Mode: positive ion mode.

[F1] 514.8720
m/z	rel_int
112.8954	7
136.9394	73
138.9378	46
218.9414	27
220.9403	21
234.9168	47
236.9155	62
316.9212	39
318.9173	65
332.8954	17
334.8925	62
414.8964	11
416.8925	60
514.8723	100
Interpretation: Reads as inorganic or metal-containing ion. Confidence 0.80. RT = 0.4 min

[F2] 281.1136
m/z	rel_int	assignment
69.0345	13	C4H5O+
107.0849	22	C8H11+ loss of C5H6N2O5
129.0567	12	C9H7N+•
133.0633	14
135.0808	88	C9H11O+ loss of C4H6N2O4
147.0648	19	C6H11O4+ loss of C7H6N2O
149.0211	48
150.0262	86
151.0279	100
205.0845	14
206.0871	7
207.0913	27
263.1658	10
263.2042	15
Interpretation: Ion formula probably C13H17N2O5+. This spectrum alone may not be enough to confirm it. Confidence 0.62. RT = 0.5 min.
Possible structures for C13H16N2O5 [M+H]+ (probability): H-phe-asp-oh, NC(Cc1ccccc1)C(=O)NC(CC(=O)O)C(=O)O 40% | not listed 60%

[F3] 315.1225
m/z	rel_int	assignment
105.0338	11	C7H5O+ benzoyl
149.0592	100	C9H9O2+ (*CCOC(=O)c1ccccc1)
Interpretation: [M+H]+ of C18H18O5, probably Diethylene glycol dibenzoate, O=C(OCCOCCOC(=O)c1ccccc1)c1ccccc1. Class: Benzene and substituted derivatives. Confidence 0.89. RT = 0.6 min.
Possible structures for C18H18O5 [M+H]+ (probability): Diethylene glycol dibenzoate, O=C(OCCOCCOC(=O)c1ccccc1)c1ccccc1 89% | not listed 11%

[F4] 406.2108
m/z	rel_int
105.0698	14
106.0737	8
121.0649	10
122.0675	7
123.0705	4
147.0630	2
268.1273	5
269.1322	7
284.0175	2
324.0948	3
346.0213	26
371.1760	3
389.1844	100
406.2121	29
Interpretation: Mass differences fit NH3 to 389.1844. Fragments with one fitting formula: 105.0698 C8H9+. RT = 0.5 min

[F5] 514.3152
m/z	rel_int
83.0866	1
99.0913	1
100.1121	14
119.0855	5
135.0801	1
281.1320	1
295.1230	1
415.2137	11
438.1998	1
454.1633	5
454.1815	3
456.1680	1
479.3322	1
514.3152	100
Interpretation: Fragments with one fitting formula: 119.0855 C9H11+, 100.1121 C6H14N+, 99.0913 C5H11N2+. RT = 0.6 min

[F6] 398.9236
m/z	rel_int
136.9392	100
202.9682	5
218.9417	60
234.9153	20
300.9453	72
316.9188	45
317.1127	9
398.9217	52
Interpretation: Reads as inorganic or metal-containing ion. Confidence 0.80. RT = 0.5 min

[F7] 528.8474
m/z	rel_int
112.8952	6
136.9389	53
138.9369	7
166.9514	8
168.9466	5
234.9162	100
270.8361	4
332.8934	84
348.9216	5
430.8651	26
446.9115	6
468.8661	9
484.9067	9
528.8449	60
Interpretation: Reads as inorganic or metal-containing ion. Confidence 0.80. RT = 0.5 min

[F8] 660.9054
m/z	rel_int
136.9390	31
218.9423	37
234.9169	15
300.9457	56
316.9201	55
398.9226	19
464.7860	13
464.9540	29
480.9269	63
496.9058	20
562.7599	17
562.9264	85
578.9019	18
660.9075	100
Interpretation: Reads as inorganic or metal-containing ion. Confidence 0.80. RT = 0.4 min

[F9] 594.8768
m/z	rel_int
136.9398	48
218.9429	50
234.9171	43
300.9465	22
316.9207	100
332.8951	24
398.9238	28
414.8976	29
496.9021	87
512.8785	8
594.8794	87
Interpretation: Reads as inorganic or metal-containing ion. Confidence 0.80. RT = 0.4 min

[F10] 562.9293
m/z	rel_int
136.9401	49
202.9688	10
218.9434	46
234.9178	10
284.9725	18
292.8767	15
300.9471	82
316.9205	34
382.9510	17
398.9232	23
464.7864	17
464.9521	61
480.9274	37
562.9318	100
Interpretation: Reads as inorganic or metal-containing ion. Confidence 0.80. RT = 0.4 min

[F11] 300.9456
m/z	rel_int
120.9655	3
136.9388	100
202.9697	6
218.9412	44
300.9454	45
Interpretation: Reads as inorganic or metal-containing ion. Confidence 0.80. RT = 0.5 min

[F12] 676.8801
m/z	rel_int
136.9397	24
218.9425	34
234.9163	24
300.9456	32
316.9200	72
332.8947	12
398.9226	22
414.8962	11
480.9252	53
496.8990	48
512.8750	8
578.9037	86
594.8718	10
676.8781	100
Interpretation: Reads as inorganic or metal-containing ion. Confidence 0.80. RT = 0.4 min

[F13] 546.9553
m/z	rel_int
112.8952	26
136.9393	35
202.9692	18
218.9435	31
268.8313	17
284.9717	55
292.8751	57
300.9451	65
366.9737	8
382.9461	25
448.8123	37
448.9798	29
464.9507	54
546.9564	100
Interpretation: Reads as inorganic or metal-containing ion. Confidence 0.80. RT = 0.4 min

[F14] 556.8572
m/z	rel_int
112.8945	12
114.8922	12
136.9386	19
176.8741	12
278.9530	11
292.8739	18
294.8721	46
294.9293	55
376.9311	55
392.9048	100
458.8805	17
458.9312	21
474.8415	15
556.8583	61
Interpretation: Reads as inorganic or metal-containing ion. Confidence 0.80. RT = 0.5 min

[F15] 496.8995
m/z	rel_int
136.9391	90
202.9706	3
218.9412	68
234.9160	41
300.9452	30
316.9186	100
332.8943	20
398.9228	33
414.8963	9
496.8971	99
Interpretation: Reads as inorganic or metal-containing ion. Confidence 0.80. RT = 0.5 min

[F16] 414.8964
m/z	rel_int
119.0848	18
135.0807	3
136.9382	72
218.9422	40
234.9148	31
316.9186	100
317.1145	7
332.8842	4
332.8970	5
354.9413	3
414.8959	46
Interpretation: Reads as inorganic or metal-containing ion. Confidence 0.80. RT = 0.5 min

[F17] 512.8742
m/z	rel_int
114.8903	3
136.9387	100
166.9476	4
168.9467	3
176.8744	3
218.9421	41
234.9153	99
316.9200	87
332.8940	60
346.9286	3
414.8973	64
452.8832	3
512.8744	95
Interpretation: Reads as inorganic or metal-containing ion. Confidence 0.80. RT = 0.5 min

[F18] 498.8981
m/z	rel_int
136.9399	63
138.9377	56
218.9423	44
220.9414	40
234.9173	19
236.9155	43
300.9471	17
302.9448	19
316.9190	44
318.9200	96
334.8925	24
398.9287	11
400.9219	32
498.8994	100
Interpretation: Reads as inorganic or metal-containing ion. Confidence 0.80. RT = 0.4 min

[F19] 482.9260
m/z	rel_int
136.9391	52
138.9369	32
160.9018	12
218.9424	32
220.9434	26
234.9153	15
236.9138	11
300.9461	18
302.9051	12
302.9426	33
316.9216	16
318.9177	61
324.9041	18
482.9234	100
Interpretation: Reads as inorganic or metal-containing ion. Confidence 0.80. RT = 0.5 min

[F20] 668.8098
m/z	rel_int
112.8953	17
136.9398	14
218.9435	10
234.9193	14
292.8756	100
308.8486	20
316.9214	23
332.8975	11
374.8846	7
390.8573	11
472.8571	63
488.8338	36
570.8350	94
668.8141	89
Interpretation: Reads as inorganic or metal-containing ion. Confidence 0.80. RT = 0.4 min

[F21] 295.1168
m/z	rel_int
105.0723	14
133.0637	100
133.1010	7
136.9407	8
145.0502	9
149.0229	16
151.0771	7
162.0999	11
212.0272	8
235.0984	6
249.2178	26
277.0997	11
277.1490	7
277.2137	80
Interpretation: Mass differences fit C6H10O5 to 133.0637. Fragments with one fitting formula: 133.1010 C10H13+. RT = 0.6 min

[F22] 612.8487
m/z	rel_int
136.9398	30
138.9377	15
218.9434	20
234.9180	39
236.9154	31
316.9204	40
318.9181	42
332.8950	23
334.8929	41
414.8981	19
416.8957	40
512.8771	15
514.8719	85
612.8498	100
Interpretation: Reads as inorganic or metal-containing ion. Confidence 0.80. RT = 0.4 min

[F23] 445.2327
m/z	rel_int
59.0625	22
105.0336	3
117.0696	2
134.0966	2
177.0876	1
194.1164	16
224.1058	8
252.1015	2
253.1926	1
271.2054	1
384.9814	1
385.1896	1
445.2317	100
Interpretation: Composition C24H33N2O6+; not identified further. Another ion of the same compound would help confirm this. RT = 0.6 min

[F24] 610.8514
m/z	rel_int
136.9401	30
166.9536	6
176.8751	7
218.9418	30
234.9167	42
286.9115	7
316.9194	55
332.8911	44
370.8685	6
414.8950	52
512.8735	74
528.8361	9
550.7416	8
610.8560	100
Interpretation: Reads as inorganic or metal-containing ion. Confidence 0.80. RT = 0.5 min

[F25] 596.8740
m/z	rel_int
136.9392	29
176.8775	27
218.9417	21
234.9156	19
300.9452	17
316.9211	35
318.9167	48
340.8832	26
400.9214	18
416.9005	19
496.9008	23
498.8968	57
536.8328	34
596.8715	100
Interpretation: Reads as inorganic or metal-containing ion. Confidence 0.80. RT = 0.5 min

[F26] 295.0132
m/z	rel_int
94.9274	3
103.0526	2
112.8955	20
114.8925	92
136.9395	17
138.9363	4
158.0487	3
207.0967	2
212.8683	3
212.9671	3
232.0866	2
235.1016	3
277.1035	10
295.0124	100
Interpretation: Reads as inorganic or metal-containing ion. Confidence 0.80. RT = 0.5 min

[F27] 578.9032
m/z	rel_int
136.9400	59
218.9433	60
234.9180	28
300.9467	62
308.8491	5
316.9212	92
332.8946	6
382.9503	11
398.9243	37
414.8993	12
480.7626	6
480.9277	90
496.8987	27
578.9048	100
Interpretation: Reads as inorganic or metal-containing ion. Confidence 0.80. RT = 0.4 min

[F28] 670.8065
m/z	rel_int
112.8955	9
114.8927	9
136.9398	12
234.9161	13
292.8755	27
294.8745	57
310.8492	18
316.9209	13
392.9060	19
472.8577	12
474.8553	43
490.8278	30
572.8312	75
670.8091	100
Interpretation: Reads as inorganic or metal-containing ion. Confidence 0.80. RT = 0.4 min

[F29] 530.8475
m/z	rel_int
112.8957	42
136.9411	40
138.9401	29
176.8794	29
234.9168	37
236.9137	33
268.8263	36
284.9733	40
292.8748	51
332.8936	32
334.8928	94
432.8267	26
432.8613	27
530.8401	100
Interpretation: Reads as inorganic or metal-containing ion. This scan alone may not settle the call. Confidence 0.71. RT = 0.5 min

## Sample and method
Method: positive mode
Run type: pooled QC
Data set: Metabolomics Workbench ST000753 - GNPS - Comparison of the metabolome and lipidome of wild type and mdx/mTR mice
